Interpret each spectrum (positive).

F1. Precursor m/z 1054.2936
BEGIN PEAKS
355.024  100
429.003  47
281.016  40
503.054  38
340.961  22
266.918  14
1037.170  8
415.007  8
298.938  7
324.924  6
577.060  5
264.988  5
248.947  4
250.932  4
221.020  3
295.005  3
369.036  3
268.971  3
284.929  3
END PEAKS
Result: Likely siloxane background ion. This scan alone may not settle the call. Estimated probability 0.93. Eluted at 24.9 min.

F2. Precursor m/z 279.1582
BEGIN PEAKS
149.023  100 = C8H5O3+ (loss of C8H18O)
END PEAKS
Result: C16H23O4+; most likely C16H22O4 as [M+H]+. No structure assigned. This scan alone may not settle the call. Estimated probability 0.81. Eluted at 25.4 min.
Structure candidates for C16H22O4 [M+H]+, most likely first: Dibutyl phthalate, CCCCOC(=O)c1ccccc1C(=O)OCCCC 25%; Diisobutyl phthalate, CC(C)COC(=O)c1ccccc1C(=O)OCC(C)C 7%; Octyl hydrogen phthalate, CCCCCCCCOC(=O)c1ccccc1C(=O)O 5%; something else 63%

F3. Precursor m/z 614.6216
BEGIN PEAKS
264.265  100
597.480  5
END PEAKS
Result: Best ion formula, uncertain: C42H80NO+. This scan alone may not settle the call. Some main peaks are unassigned, so the spectrum may be mixed. Eluted at 25.3 min.

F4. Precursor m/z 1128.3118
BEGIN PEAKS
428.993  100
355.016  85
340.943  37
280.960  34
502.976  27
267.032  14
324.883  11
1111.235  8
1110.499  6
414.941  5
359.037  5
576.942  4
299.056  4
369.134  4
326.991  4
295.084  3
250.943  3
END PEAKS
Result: Likely siloxane background ion. This scan alone may not settle the call. Estimated probability 0.93. Eluted at 25.4 min.

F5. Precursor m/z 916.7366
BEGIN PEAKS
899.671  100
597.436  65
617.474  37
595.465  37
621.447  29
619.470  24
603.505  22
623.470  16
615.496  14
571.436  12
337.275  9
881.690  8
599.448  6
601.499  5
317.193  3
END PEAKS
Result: Best ion formula, uncertain: C59H98NO6+. Eluted at 25.8 min.

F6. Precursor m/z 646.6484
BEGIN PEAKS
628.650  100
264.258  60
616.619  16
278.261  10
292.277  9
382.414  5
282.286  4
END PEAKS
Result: The ion is C43H84NO2+. This scan alone may not settle the call. Some main peaks are unassigned, so the spectrum may be mixed. Eluted at 25.5 min.

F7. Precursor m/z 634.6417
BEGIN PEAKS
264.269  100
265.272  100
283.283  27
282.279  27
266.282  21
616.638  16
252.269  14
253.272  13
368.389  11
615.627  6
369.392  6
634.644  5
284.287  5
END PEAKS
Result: Best ion formula, uncertain: C42H82NO2+. The selected precursor is its M+2 isotope peak. Eluted at 25.1 min.

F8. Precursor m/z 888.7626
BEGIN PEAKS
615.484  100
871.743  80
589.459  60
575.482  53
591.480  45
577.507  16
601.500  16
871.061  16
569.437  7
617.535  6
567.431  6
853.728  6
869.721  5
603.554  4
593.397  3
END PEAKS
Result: Best ion formula, uncertain: C55H102NO7+. This scan alone may not settle the call. Eluted at 25.2 min.

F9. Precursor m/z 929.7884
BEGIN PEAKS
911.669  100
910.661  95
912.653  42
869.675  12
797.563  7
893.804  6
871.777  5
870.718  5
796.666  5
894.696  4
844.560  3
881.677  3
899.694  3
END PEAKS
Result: Best ion formula, uncertain: C57H105N2O7+. This ion alone may not settle the call. Eluted at 25.2 min.

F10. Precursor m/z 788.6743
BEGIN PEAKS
771.675  100 = C49H89NO5+•
493.434  48
599.526  30
491.427  28
489.415  24 = C28H57O6+
753.646  18
601.539  16 = C36H73O6+ (loss of C13H17N)
573.497  13
571.503  13
517.432  12
543.461  10 = C32H63O6+
545.485  9
519.431  5
261.212  4
END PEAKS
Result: Best ion formula, uncertain: C49H90NO6+. This scan alone may not settle the call. Estimated probability 0.76. Eluted at 25.5 min.

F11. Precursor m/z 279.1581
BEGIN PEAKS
149.023  100 = C8H5O3+ (loss of C8H18O)
END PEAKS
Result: C16H23O4+; most likely C16H22O4 as [M+H]+. No structure assigned. Likely class: Benzene and substituted derivatives. This scan alone may not settle the call. Estimated probability 0.72. Eluted at 25.0 min.
Structure candidates for C16H22O4 [M+H]+, most likely first: Dibutyl phthalate, CCCCOC(=O)c1ccccc1C(=O)OCCCC 25%; Diisobutyl phthalate, CC(C)COC(=O)c1ccccc1C(=O)OCC(C)C 6%; Octyl hydrogen phthalate, CCCCCCCCOC(=O)c1ccccc1C(=O)O 5%; something else 64%

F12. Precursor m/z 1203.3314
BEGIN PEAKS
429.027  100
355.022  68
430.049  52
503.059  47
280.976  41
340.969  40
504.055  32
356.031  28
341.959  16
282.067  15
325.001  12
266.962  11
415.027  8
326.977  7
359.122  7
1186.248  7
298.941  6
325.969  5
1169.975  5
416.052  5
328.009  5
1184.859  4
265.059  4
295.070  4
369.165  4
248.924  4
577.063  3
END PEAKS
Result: Likely siloxane background ion. This scan alone may not settle the call. Estimated probability 0.93. Eluted at 25.7 min.

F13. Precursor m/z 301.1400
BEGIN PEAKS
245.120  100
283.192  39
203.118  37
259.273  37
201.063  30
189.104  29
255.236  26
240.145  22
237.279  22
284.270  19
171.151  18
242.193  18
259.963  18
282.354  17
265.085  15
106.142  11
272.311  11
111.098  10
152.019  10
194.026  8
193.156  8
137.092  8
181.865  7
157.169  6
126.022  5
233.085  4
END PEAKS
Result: Best ion formula, uncertain: C16H22NaO4+. This scan alone may not settle the call. Eluted at 25.6 min.

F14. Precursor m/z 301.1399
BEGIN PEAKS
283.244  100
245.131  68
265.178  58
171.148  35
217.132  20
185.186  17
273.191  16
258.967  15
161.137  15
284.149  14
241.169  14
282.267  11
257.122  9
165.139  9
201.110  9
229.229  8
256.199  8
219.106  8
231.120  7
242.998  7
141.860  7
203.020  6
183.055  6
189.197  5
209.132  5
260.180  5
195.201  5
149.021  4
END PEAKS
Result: The ion is C16H22NaO4+. This ion alone may not settle the call. Eluted at 25.0 min.

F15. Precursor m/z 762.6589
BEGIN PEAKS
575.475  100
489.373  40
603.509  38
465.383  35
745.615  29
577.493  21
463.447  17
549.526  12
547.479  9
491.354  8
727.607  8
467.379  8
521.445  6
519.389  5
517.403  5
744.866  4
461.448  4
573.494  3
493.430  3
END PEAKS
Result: Best ion formula, uncertain: C47H88NO6+. Some main peaks are unassigned, so the spectrum may be mixed. Eluted at 25.6 min.

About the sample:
Organism or sample type: Homo sapiens
Preparation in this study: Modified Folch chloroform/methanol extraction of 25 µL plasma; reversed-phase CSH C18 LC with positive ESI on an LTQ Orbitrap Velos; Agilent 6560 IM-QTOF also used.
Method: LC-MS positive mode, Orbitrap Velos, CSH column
Extract: modified Folch chloroform/methanol
Material: plasma
Dataset: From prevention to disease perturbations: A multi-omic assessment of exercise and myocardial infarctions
